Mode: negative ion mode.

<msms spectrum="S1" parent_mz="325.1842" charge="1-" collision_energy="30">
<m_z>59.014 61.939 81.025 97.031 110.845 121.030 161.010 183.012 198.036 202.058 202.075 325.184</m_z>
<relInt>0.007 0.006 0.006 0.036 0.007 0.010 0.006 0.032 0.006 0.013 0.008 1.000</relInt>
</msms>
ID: Composition C18H29O3S-; not identified further. A better scan would help confirm this. Retention time: 1045 s.

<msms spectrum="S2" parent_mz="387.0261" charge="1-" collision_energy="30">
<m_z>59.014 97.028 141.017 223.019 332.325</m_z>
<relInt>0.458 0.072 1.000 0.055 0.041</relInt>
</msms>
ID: Likely salt cluster ion: C10H15O10Na4-. Retention time: 1044 s.

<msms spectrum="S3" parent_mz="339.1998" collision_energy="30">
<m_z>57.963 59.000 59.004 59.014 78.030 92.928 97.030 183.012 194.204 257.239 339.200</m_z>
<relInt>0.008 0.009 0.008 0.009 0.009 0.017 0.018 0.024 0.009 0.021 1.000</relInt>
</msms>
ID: Best ion formula, uncertain: C19H31O3S-. Retention time: 1051 s.

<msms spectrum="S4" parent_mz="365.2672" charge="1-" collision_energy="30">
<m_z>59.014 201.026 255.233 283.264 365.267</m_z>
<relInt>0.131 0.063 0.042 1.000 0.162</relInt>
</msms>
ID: Fragments with one fitting formula: 59.014 C2H3O2-. Candidate ion formulas, none certain: C20H36F3O2- (72% of fragment height). Retention time: 1043 s.

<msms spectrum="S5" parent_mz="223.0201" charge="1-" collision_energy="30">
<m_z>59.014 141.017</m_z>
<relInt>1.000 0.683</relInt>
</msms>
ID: Likely salt cluster ion: C6H9O6Na2-. Retention time: 1044 s.

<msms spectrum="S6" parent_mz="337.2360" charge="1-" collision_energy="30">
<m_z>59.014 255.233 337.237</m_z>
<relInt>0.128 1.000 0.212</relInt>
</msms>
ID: Best ion formula, uncertain: C18H34NaO4-. Another ion of the same compound would help confirm this. Retention time: 1046 s.
Peak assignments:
- 337.237: C18H34NaO4- (precursor)
- 255.233: C16H31O2-
- 59.014: C2H3O2-

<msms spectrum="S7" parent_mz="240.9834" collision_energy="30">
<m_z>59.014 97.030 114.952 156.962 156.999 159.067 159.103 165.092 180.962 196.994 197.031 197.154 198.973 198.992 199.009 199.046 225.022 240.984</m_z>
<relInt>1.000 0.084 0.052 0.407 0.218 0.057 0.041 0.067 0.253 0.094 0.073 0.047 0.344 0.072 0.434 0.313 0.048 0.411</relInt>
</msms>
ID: Losses from the precursor: C2H2O to 198.973. The spectrum may be mixed. Retention time: 1048 s.

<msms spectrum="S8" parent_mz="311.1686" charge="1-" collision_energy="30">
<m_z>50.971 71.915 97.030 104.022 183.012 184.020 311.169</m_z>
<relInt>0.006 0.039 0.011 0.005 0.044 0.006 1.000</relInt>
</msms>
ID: Likely formula C17H28O3S ([M-H]-, ion C17H27O3S-). A better scan would help confirm this. Retention time: 1043 s.
Peak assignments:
- 311.169: C17H27O3S- (precursor)
- 184.020: C8H8O3S-•
- 183.012: C8H7O3S-
- 97.030: C5H5O2-
Candidates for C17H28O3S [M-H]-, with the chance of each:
- 4-undecan-3-ylbenzenesulfonic acid, CCCCCCCCC(CC)c1ccc(S(=O)(=O)O)cc1 (16%)
- 4-undecylbenzenesulfonic acid, CCCCCCCCCCCc1ccc(S(=O)(=O)O)cc1 (5%)
- something else (79%)

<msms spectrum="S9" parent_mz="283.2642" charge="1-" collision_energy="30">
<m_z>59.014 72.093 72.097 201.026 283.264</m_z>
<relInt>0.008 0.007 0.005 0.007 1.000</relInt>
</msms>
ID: Likely formula C18H36O2 ([M-H]-, ion C18H35O2-). Retention time: 1045 s.

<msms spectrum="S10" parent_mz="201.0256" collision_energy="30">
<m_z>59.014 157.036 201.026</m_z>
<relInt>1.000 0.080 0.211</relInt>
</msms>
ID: Candidate ion formulas, none certain: C5H5N4O5- (57% of fragment height). Retention time: 1052 s.

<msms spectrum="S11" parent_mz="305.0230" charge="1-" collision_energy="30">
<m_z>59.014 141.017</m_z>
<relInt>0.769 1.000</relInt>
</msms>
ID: Likely salt cluster ion: C8H12O8Na3-. Retention time: 1049 s.

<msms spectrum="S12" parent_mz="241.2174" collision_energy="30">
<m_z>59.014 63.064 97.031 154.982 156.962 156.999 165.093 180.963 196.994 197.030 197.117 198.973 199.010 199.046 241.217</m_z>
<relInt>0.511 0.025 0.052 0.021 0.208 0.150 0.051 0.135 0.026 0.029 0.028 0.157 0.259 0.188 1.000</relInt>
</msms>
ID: Likely formula C15H30O2 ([M-H]-, ion C15H29O2-). The spectrum may be mixed. Retention time: 1053 s.

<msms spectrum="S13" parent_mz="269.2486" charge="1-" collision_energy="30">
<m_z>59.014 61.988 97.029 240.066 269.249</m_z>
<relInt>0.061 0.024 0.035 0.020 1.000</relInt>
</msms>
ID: Best ion formula, uncertain: C17H33O2-. Retention time: 1051 s.

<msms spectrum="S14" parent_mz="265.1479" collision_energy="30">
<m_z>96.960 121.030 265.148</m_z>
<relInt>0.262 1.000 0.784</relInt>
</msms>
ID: Composition C12H25O4S-; not identified further. The spectrum may be mixed. Retention time: 1042 s.

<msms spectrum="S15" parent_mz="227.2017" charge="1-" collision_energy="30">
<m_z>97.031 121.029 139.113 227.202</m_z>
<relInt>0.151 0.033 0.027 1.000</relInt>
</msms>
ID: Composition C14H27O2-; not identified further. A better scan would help confirm this. Retention time: 1047 s.

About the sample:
Organism or sample type: Mus musculus
MS platform: Thermo Q Exactive Plus Orbitrap
Study design: Mouse N2A cells lacking Piezo1 were transfected with an empty tdTomato vector (mock), TMEM120A or TMEM120B. Lipid profiles were compared to test whether TMEM120A changes cellular lipid content, which could explain its inhibition of PIEZO2 channels.
Sample metadata: time: 48 hours after transfection; strain: N2A Piezo1 knockout cell line; material: Neuro2A cells; method: negative ionization, reversed phase lipidomics; chromatography: Reversed phase; Agilent InfinityLab Poroshell 120 EC-C18 (100 x 3mm,2.7um)
Study: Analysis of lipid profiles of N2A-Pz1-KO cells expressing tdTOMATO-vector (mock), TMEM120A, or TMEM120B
